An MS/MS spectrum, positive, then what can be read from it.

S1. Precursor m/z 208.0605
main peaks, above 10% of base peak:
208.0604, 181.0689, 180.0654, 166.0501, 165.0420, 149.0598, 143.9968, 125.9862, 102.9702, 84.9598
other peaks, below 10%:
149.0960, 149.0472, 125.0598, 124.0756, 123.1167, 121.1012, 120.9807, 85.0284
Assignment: Reads as calcium adduct ion (CaC4H14N3O4+). tR 132 s.

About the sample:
Species: Zea mays with Bacillus subtilis
MS platform: Q-Exactive
Preparation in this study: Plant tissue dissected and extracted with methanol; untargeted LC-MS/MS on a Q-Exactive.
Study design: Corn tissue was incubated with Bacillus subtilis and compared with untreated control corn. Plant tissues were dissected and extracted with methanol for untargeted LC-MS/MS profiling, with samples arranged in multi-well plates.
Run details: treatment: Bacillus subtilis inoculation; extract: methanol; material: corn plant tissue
Title: Corn-Bacillus Interaction V
Keywords: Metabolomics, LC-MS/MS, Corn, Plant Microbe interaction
